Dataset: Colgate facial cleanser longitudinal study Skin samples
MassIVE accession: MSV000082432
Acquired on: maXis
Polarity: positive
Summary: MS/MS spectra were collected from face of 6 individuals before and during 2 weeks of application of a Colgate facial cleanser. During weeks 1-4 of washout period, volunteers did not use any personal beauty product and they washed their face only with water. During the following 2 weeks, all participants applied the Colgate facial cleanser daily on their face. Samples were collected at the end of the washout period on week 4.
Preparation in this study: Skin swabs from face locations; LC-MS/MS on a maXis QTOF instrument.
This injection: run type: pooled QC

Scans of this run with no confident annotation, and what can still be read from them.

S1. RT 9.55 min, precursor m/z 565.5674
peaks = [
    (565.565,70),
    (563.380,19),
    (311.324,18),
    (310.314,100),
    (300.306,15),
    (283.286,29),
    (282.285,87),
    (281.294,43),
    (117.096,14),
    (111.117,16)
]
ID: Best ion formula, uncertain: C36H73N2O2+. Much of the strong signal is not assigned to this ion.

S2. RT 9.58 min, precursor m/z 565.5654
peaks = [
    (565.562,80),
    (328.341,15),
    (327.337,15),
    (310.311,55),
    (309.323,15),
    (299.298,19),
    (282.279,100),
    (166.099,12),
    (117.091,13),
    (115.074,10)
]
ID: Tentatively N-[2-(hexadecanoylamino)ethyl]octadecanamide, CCCCCCCCCCCCCCCCCC(=O)NCCNC(=O)CCCCCCCCCCCCCCC or a related isomer (C36H72N2O2, [M+H]+).
Assigned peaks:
  m/z 117.091 C6H13O2+
  m/z 282.279 C18H36NO+
  m/z 310.311 C20H40NO+
  m/z 327.337 C20H43N2O+
  m/z 565.562 precursor
Candidates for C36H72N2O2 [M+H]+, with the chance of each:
  0.70 N-[2-(hexadecanoylamino)ethyl]octadecanamide, CCCCCCCCCCCCCCCCCC(=O)NCCNC(=O)CCCCCCCCCCCCCCC
  0.30 other

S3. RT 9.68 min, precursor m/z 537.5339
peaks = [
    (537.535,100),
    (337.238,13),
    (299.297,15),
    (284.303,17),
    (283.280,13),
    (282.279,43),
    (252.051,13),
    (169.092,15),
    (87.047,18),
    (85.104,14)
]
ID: Best ion formula, uncertain: C34H69N2O2+.

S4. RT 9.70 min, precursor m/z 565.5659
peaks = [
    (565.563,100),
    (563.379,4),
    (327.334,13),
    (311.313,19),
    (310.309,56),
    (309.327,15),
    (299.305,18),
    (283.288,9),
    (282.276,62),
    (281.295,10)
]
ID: Ion formula C36H73N2O2+; adduct and structure open.
Assigned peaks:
  m/z 281.295 C18H37N2+
  m/z 299.305 C18H39N2O+
  m/z 309.327 C20H41N2+
  m/z 310.309 C20H40NO+
  m/z 565.563 precursor

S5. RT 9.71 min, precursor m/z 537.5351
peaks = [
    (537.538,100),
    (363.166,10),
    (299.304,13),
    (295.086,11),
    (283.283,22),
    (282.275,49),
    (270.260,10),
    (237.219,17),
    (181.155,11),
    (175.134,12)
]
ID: Best ion formula, uncertain: C34H69N2O2+. This scan alone may not settle the call.

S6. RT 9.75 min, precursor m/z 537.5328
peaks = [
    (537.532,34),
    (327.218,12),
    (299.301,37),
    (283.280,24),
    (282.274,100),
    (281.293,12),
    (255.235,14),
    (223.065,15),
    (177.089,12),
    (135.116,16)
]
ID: Likely formula C34H68N2O2 ([M+H]+, ion C34H69N2O2+). Much of the strong signal is not assigned to this ion.

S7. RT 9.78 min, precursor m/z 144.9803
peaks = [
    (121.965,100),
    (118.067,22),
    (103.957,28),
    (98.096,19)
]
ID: Reads as inorganic or metal-containing ion.

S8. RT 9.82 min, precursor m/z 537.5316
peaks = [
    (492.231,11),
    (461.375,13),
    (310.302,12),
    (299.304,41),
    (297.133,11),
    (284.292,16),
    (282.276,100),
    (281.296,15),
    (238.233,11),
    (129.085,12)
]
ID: Best ion formula, uncertain: C34H69N2O2+. This scan alone may not settle the call. Much of the strong signal is not assigned to this ion.

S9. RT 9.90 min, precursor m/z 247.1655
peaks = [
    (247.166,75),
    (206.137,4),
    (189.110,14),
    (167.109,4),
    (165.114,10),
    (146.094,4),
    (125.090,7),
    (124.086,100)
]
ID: Ion formula C12H19N6+; adduct and structure open. This scan alone may not settle the call.
Assigned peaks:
  m/z 124.086 C6H10N3+ (loss of C6H9N3)
  m/z 165.114 C8H13N4+ (loss of C4H6N2)
  m/z 247.166 precursor

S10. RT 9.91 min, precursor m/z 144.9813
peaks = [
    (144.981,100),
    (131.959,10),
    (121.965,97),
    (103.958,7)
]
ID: Reads as inorganic or metal-containing ion.

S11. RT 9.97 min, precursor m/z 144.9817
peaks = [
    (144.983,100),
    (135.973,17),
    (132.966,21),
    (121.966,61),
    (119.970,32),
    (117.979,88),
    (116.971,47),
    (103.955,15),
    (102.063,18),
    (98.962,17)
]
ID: Reads as inorganic or metal-containing ion.

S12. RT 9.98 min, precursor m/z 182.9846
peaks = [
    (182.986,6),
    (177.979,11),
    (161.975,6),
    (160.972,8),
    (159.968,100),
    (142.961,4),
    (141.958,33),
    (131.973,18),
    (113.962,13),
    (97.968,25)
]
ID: Reads as inorganic or metal-containing ion.

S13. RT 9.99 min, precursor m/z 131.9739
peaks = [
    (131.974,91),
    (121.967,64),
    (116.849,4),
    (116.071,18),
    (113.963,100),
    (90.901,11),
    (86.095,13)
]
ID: Reads as inorganic or metal-containing ion.

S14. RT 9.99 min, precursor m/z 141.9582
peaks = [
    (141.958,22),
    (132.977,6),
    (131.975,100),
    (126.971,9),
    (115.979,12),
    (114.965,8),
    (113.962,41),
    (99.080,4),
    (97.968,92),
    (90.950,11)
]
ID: Reads as inorganic or metal-containing ion.
